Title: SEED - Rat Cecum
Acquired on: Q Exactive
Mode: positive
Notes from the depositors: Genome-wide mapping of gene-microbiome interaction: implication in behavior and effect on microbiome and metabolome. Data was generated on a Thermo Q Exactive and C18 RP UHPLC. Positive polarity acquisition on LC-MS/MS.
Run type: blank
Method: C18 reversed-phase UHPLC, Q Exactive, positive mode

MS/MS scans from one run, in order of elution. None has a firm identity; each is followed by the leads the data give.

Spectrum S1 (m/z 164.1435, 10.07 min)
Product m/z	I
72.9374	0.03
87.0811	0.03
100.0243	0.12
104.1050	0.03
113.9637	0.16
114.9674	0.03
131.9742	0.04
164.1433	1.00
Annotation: Tentative composition C11H18N+. A better scan would help confirm this.

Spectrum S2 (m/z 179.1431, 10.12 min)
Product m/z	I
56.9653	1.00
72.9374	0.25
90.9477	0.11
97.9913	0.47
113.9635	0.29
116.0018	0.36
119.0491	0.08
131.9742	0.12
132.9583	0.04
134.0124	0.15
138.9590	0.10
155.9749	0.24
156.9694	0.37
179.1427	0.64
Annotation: Tentative composition C12H19O+. The call may need more than this one scan. Much of the strong signal is not assigned to this ion.

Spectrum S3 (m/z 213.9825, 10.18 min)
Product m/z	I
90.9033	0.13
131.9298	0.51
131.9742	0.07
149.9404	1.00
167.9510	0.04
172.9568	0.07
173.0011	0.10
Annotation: Likely inorganic or metal-containing ion. (p = 0.80)

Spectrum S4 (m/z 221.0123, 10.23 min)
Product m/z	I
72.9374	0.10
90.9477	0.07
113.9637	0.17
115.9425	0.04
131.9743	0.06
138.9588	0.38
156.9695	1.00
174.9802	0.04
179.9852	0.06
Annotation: Likely inorganic or metal-containing ion. (p = 0.80)

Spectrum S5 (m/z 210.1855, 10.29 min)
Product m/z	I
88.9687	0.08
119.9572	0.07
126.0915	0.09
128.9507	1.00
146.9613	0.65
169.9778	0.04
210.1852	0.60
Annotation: Likely inorganic or metal-containing ion. (p = 0.80)

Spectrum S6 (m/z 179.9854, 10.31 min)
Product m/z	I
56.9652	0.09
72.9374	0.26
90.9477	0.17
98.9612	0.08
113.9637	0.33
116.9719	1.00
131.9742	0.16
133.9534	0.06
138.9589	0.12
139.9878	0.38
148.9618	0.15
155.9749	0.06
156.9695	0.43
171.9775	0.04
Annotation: Probably not a sample metabolite as such: iron adduct ion, FeC5H6N3O+. (p = 0.97)

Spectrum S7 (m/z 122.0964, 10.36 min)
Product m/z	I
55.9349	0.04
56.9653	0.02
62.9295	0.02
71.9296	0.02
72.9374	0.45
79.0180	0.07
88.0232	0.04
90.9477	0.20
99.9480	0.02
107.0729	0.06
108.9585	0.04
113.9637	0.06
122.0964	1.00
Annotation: Tentative composition C8H12N+.

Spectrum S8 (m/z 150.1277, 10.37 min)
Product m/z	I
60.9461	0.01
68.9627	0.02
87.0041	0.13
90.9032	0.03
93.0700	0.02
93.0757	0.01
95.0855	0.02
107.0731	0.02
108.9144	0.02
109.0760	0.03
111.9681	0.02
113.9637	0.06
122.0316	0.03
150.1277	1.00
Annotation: Tentative composition C10H16N+.
